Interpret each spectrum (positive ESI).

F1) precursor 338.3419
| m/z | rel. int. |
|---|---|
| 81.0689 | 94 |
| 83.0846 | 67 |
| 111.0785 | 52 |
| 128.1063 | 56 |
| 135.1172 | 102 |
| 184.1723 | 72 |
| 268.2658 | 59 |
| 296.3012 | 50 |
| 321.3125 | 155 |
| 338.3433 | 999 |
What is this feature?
Ion formula C22H44NO+; adduct and structure open. RT 8.3 min.

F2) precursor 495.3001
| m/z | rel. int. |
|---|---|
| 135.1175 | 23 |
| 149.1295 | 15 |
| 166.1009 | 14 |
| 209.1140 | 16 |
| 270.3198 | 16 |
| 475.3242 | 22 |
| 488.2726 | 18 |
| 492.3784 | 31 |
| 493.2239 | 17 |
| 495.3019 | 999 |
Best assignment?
Ion formula C29H45NaO3P+; adduct and structure open. This ion alone may not settle the call. RT 8.3 min.

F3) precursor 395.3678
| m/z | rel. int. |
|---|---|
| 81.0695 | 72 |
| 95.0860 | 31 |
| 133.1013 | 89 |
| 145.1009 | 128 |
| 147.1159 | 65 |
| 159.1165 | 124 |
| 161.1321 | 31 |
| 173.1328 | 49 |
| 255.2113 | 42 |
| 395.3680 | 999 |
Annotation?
Ion formula probably C29H47+. RT 8.4 min.
Candidates, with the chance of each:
- Ikshusterol, CCC(CCC(C)C1CCC2C3C(O)C=C4CC(O)CCC4(C)C3CCC12C)C(C)C as [M+H-2H2O]+, p=19%
- Stigmast-4-ene-3,6-diol, CCC(CCC(C)C1CCC2C3CC(O)C4=CC(O)CCC4(C)C3CCC12C)C(C)C as [M+H-2H2O]+, p=4%
- CCC(CCC(C)C1CCC2C3C=CC4=CC=CCC4(C)C3CCC12C)C(C)C as [M+H]+, p=4%
- not listed, p=73%
Annotated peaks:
- 81.0695: C6H9+
- 95.0860: C7H11+
- 133.1013: C10H13+
- 145.1009: C11H13+
- 147.1159: C11H15+
- 159.1165: C12H15+
- 161.1321: C12H17+
- 173.1328: C13H17+
- 255.2113: C19H27+
- 395.3680: C29H47+ precursor

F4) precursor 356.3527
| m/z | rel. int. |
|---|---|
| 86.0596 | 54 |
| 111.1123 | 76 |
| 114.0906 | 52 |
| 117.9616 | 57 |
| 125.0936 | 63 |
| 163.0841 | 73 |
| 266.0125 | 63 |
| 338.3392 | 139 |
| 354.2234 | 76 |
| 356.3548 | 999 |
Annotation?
Low-mass fragments fit 86.0596 C4H8NO+. RT 8.4 min.

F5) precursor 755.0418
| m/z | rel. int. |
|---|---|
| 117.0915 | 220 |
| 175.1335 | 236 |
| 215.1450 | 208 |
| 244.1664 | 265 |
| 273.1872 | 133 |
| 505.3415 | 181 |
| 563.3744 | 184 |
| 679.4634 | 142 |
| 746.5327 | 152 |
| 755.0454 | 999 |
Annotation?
Low-mass fragments fit 117.0915 C6H13O2+. RT 8.4 min.

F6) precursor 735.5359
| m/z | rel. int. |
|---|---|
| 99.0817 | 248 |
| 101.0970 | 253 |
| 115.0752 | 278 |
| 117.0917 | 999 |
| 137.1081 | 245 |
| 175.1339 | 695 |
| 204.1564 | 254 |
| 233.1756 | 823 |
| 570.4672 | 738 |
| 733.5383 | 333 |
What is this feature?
Low-mass fragments fit 117.0917 C6H13O2+. RT 8.4 min.

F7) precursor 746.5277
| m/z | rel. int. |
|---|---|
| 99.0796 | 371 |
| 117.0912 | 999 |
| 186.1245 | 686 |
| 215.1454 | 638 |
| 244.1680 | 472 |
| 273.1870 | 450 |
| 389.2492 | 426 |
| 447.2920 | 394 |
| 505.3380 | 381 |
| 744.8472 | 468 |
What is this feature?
Low-mass fragments fit 117.0912 C6H13O2+. RT 8.4 min.

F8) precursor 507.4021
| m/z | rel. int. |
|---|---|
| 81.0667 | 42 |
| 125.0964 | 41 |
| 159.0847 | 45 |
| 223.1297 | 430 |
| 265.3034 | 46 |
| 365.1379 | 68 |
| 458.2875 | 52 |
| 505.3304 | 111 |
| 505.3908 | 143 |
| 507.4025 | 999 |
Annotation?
Ion formula probably C29H56NaO5+. A better scan would help confirm this. RT 8.4 min.

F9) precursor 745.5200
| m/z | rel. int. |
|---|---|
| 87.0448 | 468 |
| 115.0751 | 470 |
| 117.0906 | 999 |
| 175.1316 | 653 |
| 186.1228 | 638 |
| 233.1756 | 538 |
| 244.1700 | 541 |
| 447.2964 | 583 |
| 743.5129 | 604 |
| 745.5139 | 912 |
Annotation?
Low-mass fragments fit 87.0448 C4H7O2+. RT 8.5 min.

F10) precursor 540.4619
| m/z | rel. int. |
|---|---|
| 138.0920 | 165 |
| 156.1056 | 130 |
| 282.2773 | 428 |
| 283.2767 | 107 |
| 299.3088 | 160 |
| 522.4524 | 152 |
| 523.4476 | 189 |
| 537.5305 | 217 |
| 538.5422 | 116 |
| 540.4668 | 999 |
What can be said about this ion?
Losses from the precursor: H2O to 522.4524. Low-mass fragments fit 138.0920 C8H12NO+. RT 8.5 min.

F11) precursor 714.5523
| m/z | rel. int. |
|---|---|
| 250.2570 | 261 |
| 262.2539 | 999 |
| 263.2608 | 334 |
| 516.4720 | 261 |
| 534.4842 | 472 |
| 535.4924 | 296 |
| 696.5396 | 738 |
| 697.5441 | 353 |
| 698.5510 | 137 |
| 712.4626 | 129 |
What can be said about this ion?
Tentatively the lipid HexCer 34:2;O3 (C40H75NO9, [M+H]+). RT 8.5 min.
Annotated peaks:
- 262.2539: C18H32N+
- 534.4842: C34H64NO3+
- 696.5396: C40H74NO8+ loss of H2O

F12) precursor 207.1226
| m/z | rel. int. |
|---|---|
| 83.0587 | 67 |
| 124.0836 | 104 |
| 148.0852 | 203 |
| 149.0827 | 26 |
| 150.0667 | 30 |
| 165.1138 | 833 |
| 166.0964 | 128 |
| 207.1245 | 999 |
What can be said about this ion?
C10H15N4O+; most likely C10H14N4O as [M+H]+. No structure assigned. RT 8.5 min.
Annotated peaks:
- 165.1138: C8H13N4+ loss of C2H2O
- 166.0964: C8H12N3O+ loss of C2H3N
- 207.1245: C10H15N4O+ precursor

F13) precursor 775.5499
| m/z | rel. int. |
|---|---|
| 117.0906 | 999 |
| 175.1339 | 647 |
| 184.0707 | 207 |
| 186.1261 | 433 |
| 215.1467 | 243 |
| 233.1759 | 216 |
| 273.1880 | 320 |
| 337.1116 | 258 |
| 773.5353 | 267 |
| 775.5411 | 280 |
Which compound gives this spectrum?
Unassigned. RT 8.5 min.

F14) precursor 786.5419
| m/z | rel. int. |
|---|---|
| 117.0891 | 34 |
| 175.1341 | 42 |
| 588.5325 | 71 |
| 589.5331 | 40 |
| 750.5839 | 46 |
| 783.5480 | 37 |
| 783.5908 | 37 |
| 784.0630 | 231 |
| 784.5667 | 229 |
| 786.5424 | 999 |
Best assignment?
Ion formula probably C46H77NO7P+. A better scan would help confirm this. RT 8.5 min.

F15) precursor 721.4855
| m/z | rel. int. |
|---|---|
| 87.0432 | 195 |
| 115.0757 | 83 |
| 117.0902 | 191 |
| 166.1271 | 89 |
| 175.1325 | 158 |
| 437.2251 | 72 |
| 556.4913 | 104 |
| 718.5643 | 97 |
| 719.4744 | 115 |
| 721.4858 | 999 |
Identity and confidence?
Ion formula probably C39H70NaO10+. A better scan would help confirm this. RT 8.5 min.

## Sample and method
Organism: Homo sapiens
Mass spectrometer: maXis
Material: feces
Dataset: Danone fermentation study
Accession: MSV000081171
